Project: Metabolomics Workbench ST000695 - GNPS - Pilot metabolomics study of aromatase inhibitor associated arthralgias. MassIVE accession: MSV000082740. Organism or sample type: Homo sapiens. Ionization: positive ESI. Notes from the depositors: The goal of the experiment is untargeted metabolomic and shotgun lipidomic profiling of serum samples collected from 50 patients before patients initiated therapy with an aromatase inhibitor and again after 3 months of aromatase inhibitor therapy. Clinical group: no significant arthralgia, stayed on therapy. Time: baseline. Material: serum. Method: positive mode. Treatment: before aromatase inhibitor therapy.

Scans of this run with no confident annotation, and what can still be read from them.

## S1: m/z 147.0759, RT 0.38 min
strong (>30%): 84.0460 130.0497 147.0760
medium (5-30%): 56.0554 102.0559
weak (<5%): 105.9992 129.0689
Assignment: Mass differences fit NH3 to 130.0497. Small ions: 130.0497 C5H8NO3+, 102.0559 C4H8NO2+.

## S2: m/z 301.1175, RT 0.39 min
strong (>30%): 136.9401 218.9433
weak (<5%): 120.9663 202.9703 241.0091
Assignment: Ion formula probably C16H17N2O4+. May be an in-source fragment. Much of the strong signal is not assigned to this ion.

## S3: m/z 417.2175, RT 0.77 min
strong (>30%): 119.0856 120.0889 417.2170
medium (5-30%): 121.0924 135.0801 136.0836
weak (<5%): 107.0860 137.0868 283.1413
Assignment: Candidate ion formulas, none certain: C23H33N2O3S+, score 0.09. Small ions: 119.0856 C9H11+.

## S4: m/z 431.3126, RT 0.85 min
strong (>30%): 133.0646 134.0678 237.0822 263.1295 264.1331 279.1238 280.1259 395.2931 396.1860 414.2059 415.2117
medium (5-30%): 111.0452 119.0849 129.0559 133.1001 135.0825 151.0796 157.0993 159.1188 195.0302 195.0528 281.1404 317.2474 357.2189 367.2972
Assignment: Tentatively CC(CCCC(C)C1CCC2C3C(O)CC4=CC(=O)CCC4(C)C3CCC12C)C(=O)O (C27H42O4, [M+H]+).

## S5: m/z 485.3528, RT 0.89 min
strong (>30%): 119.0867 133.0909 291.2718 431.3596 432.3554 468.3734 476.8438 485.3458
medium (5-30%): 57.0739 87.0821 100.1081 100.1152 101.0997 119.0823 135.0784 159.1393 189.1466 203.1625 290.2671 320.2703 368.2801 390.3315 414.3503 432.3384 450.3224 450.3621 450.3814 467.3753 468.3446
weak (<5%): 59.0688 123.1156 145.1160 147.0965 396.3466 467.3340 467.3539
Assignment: Small ions: 159.1393 C9H19O2+, 119.0867 C9H11+.

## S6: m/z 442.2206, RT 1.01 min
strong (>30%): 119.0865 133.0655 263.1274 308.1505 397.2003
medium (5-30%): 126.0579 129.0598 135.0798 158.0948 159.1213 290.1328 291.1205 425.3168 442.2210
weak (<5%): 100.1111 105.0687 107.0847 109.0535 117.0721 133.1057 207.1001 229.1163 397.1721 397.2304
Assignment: Mass differences fit CH3NO to 397.2003. Small ions: 119.0865 C9H11+.

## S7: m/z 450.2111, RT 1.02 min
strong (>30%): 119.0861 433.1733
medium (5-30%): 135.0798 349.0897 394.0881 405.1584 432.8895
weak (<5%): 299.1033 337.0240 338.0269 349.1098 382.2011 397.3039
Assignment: Candidate ion formulas, none certain: C23H32NO8+, score 0.30. Small ions: 119.0861 C9H11+.

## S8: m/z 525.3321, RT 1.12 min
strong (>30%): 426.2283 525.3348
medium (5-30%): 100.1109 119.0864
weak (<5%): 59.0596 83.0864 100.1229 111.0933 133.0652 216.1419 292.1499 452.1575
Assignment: Ion formula probably C32H41N6O+.
Structure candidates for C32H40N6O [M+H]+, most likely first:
- Cc1c(CN2CCCC(C)C2)[nH]c2c(=O)n(-c3cccc(C4(c5nncn5C)CC(C)C4)c3)cc(C3CC3)c12: 0.13
- CC1CCCN(Cc2cc3c(C4CC4)cn(-c4cccc(C5(Cc6nncn6C)CC(C)C5)c4)c(=O)c3[nH]2)C1: 0.12
- CC1CCCN(Cc2cc3c(C4CC4)cn(-c4cccc(C5(c6nncn6C)CC(C)C5)c4)c(=O)c3n2C)C1: 0.04
- not listed: 0.71

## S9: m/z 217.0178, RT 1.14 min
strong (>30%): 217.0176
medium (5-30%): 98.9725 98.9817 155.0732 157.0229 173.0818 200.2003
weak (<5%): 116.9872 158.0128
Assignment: Likely metal adduct ion.

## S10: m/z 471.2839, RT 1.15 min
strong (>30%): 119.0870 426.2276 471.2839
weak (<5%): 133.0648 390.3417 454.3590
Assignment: Candidate ion formulas, none certain: C27H39N2O5+, score 0.18. Mass differences fit C2H7N to 426.2276. Small ions: 119.0870 C9H11+.

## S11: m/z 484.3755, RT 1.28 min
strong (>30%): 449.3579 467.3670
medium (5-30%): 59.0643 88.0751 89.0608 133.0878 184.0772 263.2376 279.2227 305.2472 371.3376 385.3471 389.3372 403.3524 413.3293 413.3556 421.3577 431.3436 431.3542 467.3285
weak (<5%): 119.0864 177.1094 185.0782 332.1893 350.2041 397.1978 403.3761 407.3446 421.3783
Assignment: Small ions: 89.0608 C4H9O2+, 88.0751 C4H10NO+.

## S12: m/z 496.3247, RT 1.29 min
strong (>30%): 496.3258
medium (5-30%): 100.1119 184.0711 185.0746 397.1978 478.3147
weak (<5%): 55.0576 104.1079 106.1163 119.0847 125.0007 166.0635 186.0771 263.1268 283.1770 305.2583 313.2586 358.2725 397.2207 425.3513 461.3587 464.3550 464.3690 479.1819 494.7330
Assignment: Small ions: 104.1079 C5H14NO+, 100.1119 C6H14N+. Often a marker: 104.1079 (choline); isomers are possible.

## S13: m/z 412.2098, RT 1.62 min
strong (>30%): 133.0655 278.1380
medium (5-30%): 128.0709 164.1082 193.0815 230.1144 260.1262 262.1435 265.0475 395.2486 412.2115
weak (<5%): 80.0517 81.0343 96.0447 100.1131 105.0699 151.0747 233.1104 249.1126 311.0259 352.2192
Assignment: Ion formula probably C24H30NO5+.

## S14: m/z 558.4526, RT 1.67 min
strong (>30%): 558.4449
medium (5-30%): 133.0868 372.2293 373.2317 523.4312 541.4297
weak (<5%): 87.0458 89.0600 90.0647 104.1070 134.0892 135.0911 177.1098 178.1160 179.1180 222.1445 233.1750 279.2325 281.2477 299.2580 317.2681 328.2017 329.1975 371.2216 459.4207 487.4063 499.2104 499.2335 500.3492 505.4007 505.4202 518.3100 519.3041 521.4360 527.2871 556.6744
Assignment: Mass differences fit NH3 to 541.4297. Small ions: 133.0868 C6H13O3+, 89.0600 C4H9O2+. Often a marker: 133.0868 (polyethylene glycol unit), 89.0600 (polyethylene glycol unit); isomers are possible.

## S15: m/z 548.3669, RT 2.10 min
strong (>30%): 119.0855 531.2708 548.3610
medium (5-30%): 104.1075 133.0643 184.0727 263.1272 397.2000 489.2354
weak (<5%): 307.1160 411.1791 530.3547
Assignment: Small ions: 119.0855 C9H11+, 104.1075 C5H14NO+.

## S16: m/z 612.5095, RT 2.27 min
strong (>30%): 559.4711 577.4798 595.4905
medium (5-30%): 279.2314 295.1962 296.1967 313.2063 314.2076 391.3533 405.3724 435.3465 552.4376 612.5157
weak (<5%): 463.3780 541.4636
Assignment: Mass differences fit NH3 to 595.4905, H2O + NH3 to 577.4798.
